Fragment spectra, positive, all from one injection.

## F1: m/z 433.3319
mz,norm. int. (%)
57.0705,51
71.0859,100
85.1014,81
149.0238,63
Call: C27H45O4+; most likely C27H44O4 as [M+H]+. No structure assigned. Eluted at 754 s.
Possible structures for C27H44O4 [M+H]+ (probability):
CC(C)CCCCCCCOC(=O)c1ccccc1C(=O)OCCCCCCC(C)C (0.14)
2-O-decyl 1-O-nonyl benzene-1,2-dicarboxylate, CCCCCCCCCCOC(=O)c1ccccc1C(=O)OCCCCCCCCC (0.09)
none of these (0.77)
Fragment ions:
57.0705: C4H9+
71.0859: C5H11+
85.1014: C6H13+
149.0238: C8H5O3+

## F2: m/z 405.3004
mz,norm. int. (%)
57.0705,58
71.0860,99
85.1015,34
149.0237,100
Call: C25H41O4+; most likely C25H40O4 as [M+H]+. No structure assigned. Likely class: Benzene and substituted derivatives. Eluted at 762 s.
Possible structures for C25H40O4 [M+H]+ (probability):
1-O-heptyl 2-O-(8-methylnonyl) benzene-1,2-dicarboxylate, CCCCCCCOC(=O)c1ccccc1C(=O)OCCCCCCCC(C)C (0.20)
CC(C)CCCCCCCOC(=O)c1ccccc1C(=O)OCCCCC(C)C (in silico) (0.10)
CC(C)CCCCCCOC(=O)c1ccccc1C(=O)OCCCCCC(C)C (0.05)
CCCCCCCCCCOC(=O)c1ccccc1C(=O)OC(C(C)C)C(C)C (0.04)
none of these (0.61)
Fragment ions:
57.0705: C4H9+
71.0860: C5H11+
85.1015: C6H13+
149.0237: C8H5O3+

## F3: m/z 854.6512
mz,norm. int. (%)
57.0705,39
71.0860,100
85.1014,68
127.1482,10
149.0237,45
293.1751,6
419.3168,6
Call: Tentatively Diisononyl phthalate, CC(C)CCCCCCOC(=O)c1ccccc1C(=O)OCCCCCCC(C)C or a related isomer (C26H42O4, [2M+NH4]+). Another ion of the same compound would help confirm this. Eluted at 763 s.
Fragment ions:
57.0705: C4H9+
71.0860: C5H11+
85.1014: C6H13+
127.1482: C9H19+
149.0237: C8H5O3+
293.1751: C17H25O4+
419.3168: C26H43O4+

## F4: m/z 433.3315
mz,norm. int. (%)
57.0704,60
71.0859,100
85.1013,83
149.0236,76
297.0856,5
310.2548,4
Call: C27H45O4+; most likely C27H44O4 as [M+H]+. No structure assigned. Likely class: Benzene and substituted derivatives. Eluted at 759 s.
Possible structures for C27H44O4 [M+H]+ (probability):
CC(C)CCCCCCCOC(=O)c1ccccc1C(=O)OCCCCCCC(C)C (0.14)
2-O-decyl 1-O-nonyl benzene-1,2-dicarboxylate, CCCCCCCCCCOC(=O)c1ccccc1C(=O)OCCCCCCCCC (0.09)
none of these (0.77)
Fragment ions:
57.0704: C4H9+
71.0859: C5H11+
85.1013: C6H13+
149.0236: C8H5O3+

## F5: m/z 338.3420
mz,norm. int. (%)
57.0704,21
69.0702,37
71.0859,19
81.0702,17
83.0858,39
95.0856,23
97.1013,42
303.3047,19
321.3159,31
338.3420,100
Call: C22H44NO+; most likely C22H43NO as [M+H]+. No structure assigned. Eluted at 756 s.
Fragment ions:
57.0704: C4H9+
69.0702: C5H9+
71.0859: C5H11+
81.0702: C6H9+
83.0858: C6H11+
95.0856: C7H11+
97.1013: C7H13+
303.3047: C22H39+
321.3159: C22H41O+
338.3420: precursor

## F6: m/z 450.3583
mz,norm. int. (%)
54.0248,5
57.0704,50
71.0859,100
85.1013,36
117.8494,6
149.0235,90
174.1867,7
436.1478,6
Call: C27H48NO4+; most likely C27H44O4 as [M+NH4]+. No structure assigned. Eluted at 760 s.
Possible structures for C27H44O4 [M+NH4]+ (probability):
CC(C)CCCCCCCOC(=O)c1ccccc1C(=O)OCCCCCCC(C)C (0.11)
none of these (0.89)
Fragment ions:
57.0704: C4H9+
71.0859: C5H11+
85.1013: C6H13+
149.0235: C8H5O3+

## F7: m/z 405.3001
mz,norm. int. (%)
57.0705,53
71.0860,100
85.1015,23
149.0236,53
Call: C25H41O4+; most likely C25H40O4 as [M+H]+. No structure assigned. Eluted at 751 s.
Possible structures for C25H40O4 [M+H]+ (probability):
1-O-heptyl 2-O-(8-methylnonyl) benzene-1,2-dicarboxylate, CCCCCCCOC(=O)c1ccccc1C(=O)OCCCCCCCC(C)C (0.20)
CC(C)CCCCCCCOC(=O)c1ccccc1C(=O)OCCCCC(C)C (in silico) (0.10)
CC(C)CCCCCCOC(=O)c1ccccc1C(=O)OCCCCCC(C)C (0.05)
CCCCCCCCCCOC(=O)c1ccccc1C(=O)OC(C(C)C)C(C)C (0.04)
none of these (0.61)
Fragment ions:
57.0705: C4H9+
71.0860: C5H11+
85.1015: C6H13+
149.0236: C8H5O3+

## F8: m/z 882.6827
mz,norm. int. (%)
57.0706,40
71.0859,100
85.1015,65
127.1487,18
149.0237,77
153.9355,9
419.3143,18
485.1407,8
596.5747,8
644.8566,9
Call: Tentatively 2-O-(9-methyldecyl) 1-O-octyl benzene-1,2-dicarboxylate, CCCCCCCCOC(=O)c1ccccc1C(=O)OCCCCCCCCC(C)C or a related isomer (C27H44O4, [2M+NH4]+). Likely class: Benzene and substituted derivatives. Another ion of the same compound would help confirm this. Eluted at 760 s.
Fragment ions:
57.0706: C4H9+
71.0859: C5H11+
85.1015: C6H13+
127.1487: C9H19+
149.0237: C8H5O3+

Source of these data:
MS platform: Q Exactive
Sample metadata: extract: methanol-water 4:1; material: Onions; method: reverse phase C18, positive ESI, Q Exactive
Data set: Burger ingredients common human diet
Accession: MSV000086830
